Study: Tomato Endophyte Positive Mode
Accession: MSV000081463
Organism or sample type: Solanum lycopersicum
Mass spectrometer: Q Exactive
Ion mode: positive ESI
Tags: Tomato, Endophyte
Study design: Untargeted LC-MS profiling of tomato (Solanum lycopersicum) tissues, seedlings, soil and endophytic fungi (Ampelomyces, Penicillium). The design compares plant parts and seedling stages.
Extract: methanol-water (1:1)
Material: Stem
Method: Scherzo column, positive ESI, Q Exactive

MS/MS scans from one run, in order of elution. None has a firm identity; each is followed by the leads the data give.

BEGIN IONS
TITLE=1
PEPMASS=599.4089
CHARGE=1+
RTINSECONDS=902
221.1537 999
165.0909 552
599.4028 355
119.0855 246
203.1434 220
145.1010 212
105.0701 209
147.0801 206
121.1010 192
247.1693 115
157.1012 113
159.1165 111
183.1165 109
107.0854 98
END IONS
Best ion formula, uncertain: C40H55O4+.
Annotated peaks: m/z 105.0701 C8H9+ | m/z 107.0854 C8H11+ | m/z 119.0855 C9H11+ | m/z 121.1010 C9H13+ | m/z 145.1010 C11H13+ | m/z 147.0801 C10H11O+ | m/z 157.1012 C12H13+ | m/z 159.1165 C12H15+ | m/z 165.0909 C10H13O2+ | m/z 183.1165 C14H15+ | m/z 203.1434 C14H19O+ | m/z 221.1537 C14H21O2+ | m/z 247.1693 C16H23O2+ | m/z 599.4028 precursor

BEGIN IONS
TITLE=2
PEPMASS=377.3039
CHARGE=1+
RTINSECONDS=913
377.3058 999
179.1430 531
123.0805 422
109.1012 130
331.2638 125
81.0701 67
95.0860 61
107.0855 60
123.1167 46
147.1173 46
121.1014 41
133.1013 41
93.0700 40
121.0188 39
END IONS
Likely formula C24H40O3 ([M+H]+, ion C24H41O3+).
Structure candidates for C24H40O3 [M+H]+, most likely first: CCCCCc1oc(C=CCCCCCCCCC(=O)OCC)c(C)c1C (in silico): 0.16 | something else: 0.84
Annotated peaks: m/z 81.0701 C6H9+ | m/z 93.0700 C7H9+ | m/z 95.0860 C7H11+ | m/z 107.0855 C8H11+ | m/z 109.1012 C8H13+ | m/z 121.1014 C9H13+ | m/z 123.0805 C8H11O+ | m/z 123.1167 C9H15+ | m/z 133.1013 C10H13+ | m/z 147.1173 C11H15+ | m/z 179.1430 C12H19O+ | m/z 331.2638 C22H35O2+ (C2H6O lost) | m/z 377.3058 precursor

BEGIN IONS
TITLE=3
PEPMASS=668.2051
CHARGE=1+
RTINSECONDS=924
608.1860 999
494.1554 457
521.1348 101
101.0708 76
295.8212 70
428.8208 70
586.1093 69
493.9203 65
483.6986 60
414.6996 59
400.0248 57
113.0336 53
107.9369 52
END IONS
Losses from the precursor: C2H4O2 to 608.1860. Low-mass fragments fit 101.0708 C4H9N2O+. No confident formula. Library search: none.

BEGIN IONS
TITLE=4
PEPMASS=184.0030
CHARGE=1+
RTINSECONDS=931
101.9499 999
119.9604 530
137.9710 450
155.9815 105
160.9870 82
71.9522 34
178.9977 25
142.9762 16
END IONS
Reads as inorganic or metal-containing ion.

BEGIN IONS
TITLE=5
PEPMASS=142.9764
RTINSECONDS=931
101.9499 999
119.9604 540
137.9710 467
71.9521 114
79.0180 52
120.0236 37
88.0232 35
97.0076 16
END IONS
Reads as inorganic or metal-containing ion.

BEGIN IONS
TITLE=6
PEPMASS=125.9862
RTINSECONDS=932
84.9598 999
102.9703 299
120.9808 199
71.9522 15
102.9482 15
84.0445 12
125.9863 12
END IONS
Likely calcium adduct ion: CaC3H4NO2+.

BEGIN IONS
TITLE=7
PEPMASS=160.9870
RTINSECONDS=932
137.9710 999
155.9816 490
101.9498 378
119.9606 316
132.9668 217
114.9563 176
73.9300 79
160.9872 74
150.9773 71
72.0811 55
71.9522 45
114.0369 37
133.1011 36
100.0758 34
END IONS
Reads as inorganic or metal-containing ion.

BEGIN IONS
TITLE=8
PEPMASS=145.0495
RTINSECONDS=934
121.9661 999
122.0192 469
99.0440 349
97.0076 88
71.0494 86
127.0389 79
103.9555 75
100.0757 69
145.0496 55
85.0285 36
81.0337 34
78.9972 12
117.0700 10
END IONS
Ion formula C6H9O4+; adduct and structure open. Some main peaks are unassigned, so the spectrum may be mixed.

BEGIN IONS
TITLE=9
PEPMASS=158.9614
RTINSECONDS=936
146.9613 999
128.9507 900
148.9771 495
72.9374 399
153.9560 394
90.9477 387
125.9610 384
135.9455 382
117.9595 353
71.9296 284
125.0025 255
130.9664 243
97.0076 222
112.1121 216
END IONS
Reads as inorganic or metal-containing ion.

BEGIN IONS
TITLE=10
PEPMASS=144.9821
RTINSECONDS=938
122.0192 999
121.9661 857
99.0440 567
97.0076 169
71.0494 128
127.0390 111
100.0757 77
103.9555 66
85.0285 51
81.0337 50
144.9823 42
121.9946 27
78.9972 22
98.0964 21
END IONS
Reads as inorganic or metal-containing ion. This scan alone may not settle the call.

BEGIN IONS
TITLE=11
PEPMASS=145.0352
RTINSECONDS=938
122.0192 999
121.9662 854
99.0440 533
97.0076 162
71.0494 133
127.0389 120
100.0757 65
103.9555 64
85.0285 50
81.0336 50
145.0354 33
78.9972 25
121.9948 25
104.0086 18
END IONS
Low-mass fragments fit 99.0440 C5H7O2+, 85.0285 C4H5O2+. No confident formula. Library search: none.

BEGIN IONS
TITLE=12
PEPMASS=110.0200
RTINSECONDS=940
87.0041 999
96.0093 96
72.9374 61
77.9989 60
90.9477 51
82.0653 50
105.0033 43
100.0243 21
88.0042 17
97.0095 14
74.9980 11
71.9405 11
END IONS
Likely magnesium adduct ion: MgC2H4N3O+.

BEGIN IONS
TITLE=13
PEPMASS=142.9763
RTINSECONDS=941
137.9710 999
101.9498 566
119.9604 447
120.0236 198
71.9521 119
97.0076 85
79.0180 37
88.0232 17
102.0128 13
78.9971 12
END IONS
Reads as inorganic or metal-containing ion.

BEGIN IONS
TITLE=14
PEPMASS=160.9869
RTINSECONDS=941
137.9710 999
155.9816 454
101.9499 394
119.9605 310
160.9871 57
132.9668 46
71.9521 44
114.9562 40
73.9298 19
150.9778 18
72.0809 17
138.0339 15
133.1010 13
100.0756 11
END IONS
Reads as inorganic or metal-containing ion.

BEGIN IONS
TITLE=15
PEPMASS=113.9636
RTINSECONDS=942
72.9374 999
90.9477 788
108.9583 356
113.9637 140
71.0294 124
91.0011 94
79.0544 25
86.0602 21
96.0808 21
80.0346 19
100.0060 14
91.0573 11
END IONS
Likely iron adduct ion: FeC2H4NO+.

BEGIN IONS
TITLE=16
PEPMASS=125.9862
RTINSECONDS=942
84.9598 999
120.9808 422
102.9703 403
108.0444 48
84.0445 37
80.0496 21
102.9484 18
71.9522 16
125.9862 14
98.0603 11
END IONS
Likely calcium adduct ion: CaC3H4NO2+.

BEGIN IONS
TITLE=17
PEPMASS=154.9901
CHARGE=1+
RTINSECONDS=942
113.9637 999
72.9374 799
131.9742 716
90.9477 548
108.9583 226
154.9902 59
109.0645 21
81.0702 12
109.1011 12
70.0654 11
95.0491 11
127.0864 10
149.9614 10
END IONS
Reads as inorganic or metal-containing ion.

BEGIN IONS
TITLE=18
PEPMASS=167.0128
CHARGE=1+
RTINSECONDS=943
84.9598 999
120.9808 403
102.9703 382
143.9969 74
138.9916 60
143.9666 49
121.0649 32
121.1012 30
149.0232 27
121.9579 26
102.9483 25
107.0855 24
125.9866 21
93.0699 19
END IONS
Reads as inorganic or metal-containing ion.

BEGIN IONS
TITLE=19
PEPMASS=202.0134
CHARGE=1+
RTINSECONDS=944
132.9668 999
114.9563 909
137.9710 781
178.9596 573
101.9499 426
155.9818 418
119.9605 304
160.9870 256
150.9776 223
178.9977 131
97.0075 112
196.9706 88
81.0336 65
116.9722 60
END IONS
Reads as inorganic or metal-containing ion.

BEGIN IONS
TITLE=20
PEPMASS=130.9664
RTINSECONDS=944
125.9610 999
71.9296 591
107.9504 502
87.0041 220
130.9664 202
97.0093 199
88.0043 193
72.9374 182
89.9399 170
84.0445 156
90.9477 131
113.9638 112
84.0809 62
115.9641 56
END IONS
Likely iron adduct ion: FeC2H5NO2+.

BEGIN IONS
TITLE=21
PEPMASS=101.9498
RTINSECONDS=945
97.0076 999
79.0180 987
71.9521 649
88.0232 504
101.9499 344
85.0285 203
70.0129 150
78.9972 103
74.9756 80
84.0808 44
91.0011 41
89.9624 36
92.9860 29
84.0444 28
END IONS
No confident formula. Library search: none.

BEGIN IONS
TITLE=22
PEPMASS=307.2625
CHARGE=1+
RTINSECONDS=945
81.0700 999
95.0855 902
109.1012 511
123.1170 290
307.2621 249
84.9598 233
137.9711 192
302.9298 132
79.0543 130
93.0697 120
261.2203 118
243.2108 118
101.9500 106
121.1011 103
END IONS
Likely formula C20H34O2 ([M+H]+, ion C20H35O2+).
Annotated peaks: m/z 79.0543 C6H7+ | m/z 81.0700 C6H9+ | m/z 93.0697 C7H9+ | m/z 95.0855 C7H11+ | m/z 109.1012 C8H13+ | m/z 121.1011 C9H13+ | m/z 123.1170 C9H15+ | m/z 243.2108 C18H27+ (C2H8O2 lost) | m/z 261.2203 C18H29O+ (C2H6O lost) | m/z 307.2621 precursor

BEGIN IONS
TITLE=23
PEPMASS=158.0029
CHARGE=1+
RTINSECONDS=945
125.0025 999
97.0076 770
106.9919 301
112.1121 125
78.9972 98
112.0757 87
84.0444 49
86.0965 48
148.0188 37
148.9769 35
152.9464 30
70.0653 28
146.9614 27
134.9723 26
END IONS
No confident formula. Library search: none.

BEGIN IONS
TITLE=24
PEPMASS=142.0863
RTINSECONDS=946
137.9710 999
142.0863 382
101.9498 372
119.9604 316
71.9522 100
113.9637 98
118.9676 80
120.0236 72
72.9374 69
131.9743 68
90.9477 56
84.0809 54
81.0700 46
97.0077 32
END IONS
Best ion formula, uncertain: C7H12NO2+. Some main peaks are unassigned, so the spectrum may be mixed.

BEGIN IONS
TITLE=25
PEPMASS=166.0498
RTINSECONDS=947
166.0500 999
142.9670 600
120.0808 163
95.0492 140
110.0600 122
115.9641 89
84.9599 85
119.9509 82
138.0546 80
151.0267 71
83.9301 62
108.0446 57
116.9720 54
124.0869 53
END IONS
Likely formula C8H7NO3 ([M+H]+, ion C8H8NO3+).

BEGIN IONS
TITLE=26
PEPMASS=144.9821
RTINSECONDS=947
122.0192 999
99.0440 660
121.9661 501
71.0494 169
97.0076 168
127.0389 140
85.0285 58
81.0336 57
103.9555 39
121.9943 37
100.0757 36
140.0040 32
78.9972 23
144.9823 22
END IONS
No confident formula. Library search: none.

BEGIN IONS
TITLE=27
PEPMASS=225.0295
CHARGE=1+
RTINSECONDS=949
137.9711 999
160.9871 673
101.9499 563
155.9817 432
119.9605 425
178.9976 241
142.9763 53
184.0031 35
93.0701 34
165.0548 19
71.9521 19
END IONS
Reads as inorganic or metal-containing ion.

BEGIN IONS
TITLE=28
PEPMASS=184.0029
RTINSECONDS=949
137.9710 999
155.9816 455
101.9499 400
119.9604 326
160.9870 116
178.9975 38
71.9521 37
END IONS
Reads as inorganic or metal-containing ion.

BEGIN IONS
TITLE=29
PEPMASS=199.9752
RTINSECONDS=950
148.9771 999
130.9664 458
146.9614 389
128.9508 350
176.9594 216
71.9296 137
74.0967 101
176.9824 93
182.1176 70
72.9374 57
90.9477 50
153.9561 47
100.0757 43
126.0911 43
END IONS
Reads as inorganic or metal-containing ion.
